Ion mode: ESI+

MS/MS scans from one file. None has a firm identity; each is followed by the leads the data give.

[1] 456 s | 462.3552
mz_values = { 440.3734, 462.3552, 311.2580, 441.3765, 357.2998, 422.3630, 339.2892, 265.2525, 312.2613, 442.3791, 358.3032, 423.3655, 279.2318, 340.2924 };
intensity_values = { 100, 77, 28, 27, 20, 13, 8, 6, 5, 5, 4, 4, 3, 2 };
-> Ion formula probably C26H49NNaO4+. This ion alone may not settle the call.

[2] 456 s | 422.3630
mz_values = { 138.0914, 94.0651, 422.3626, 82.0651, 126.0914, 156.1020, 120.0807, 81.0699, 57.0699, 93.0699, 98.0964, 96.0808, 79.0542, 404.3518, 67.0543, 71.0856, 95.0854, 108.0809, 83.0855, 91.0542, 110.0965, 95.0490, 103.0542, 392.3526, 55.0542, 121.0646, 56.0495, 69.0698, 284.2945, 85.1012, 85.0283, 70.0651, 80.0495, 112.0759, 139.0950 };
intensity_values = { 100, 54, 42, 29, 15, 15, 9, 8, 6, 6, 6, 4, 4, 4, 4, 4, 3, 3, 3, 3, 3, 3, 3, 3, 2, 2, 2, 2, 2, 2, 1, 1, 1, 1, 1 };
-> Ion formula probably C26H48NO3+. A better scan would help confirm this.

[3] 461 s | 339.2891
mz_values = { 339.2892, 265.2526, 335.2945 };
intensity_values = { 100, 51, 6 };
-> Composition C21H39O3+; not identified further.
Ranked candidates for C21H38O3 [M+H]+: Glycidyl oleate, CCCCCCCCC=CCCCCCCCC(=O)OCC1CO1, p=11%; none of these, p=89%

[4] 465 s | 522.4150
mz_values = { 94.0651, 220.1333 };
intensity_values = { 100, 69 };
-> Composition C31H56NO5+; not identified further. A better scan would help confirm this.
Ranked candidates for C31H55NO5 [M+H]+: CCCCCCCC(O)CCCCCCC(C(=O)O)C(O)CCC1(O)CCCC1CC1=NC=C(CC)C1, p=17%; CCCCCCCCCC(O)CCCCCCC(C(=O)O)C(O)CCC1(O)CCCC1CC1=NC=CC1 (in silico), p=4%; none of these, p=79%

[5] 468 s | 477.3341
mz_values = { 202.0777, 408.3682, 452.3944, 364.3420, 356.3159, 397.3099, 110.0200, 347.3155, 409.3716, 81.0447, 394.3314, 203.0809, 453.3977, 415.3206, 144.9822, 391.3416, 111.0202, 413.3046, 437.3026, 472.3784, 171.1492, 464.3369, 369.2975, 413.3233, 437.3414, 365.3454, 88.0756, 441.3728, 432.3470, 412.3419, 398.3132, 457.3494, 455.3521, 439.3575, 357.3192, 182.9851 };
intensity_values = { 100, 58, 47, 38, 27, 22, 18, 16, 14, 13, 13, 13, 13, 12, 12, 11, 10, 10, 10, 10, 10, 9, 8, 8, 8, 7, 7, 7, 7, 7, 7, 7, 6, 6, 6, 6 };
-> Small ions: 171.1492 C9H19N2O+, 88.0756 C4H10NO+, 81.0447 C4H5N2+. No confident formula. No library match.

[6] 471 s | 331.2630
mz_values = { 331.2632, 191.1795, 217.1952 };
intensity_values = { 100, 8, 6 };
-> Composition C22H35O2+; not identified further. A better scan would help confirm this.
Ranked candidates for C22H34O2 [M+H]+: CC(=O)OC1CCC2C3CCC4CC=C(C)CC4(C)C3CCC12C, p=10%; none of these, p=90%

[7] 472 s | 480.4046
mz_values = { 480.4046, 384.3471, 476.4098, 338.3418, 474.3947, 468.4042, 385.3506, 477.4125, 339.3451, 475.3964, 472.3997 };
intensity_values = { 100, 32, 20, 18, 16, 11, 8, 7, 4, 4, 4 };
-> Composition C29H54NO4+; not identified further. A better scan would help confirm this.

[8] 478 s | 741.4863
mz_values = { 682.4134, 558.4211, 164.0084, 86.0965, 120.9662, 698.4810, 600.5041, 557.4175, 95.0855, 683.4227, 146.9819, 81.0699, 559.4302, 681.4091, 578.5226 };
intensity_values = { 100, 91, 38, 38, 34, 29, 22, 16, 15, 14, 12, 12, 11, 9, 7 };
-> Precursor loses HNCO to 698.4810, C3H9N to 682.4134. Ion formula probably C38H72NNaO9P+. Likely class: Glycerophospholipids. The selected precursor is its M+1 isotope peak.

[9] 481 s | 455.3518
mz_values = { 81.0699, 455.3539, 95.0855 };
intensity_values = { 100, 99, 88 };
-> Composition C30H47O3+; not identified further. A better scan would help confirm this.

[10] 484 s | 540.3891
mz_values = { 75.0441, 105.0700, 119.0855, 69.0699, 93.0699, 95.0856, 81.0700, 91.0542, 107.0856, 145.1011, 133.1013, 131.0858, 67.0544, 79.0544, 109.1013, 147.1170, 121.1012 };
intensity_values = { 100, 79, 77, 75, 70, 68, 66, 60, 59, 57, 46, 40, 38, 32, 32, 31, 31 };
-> Ion formula probably C30H54NO7+. The call may need more than this one scan.

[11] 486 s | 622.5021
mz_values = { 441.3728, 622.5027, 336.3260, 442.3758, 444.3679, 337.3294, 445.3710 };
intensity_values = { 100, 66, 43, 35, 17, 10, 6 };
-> Composition C37H68NO6+; not identified further. A better scan would help confirm this. Much of the strong signal is not assigned to this ion.

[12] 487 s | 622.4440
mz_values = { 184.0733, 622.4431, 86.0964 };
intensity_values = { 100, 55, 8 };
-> Composition C32H65NO8P+; not identified further. Likely class: Glycerophospholipids.

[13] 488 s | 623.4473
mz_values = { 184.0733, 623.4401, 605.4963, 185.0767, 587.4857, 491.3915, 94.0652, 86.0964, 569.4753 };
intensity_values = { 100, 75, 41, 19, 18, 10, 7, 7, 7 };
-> C32H65NO8P+; most likely C32H64NO8P as [M+H]+. No structure assigned. Likely class: Glycerophospholipids. The selected precursor is its M+1 isotope peak.

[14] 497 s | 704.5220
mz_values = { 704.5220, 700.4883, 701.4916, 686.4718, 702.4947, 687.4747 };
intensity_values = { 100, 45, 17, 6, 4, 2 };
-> Composition C38H75NO8P+; not identified further. A better scan would help confirm this.

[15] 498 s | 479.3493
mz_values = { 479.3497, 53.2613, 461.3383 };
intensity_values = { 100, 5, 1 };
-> Precursor loses H2O to 461.3383. Composition C30H48NaO3+; not identified further. This ion alone may not settle the call.

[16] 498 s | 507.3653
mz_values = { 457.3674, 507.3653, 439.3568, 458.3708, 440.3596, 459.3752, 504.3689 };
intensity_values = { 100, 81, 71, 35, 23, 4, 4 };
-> Composition C28H52NaO6+; not identified further. This ion alone may not settle the call.
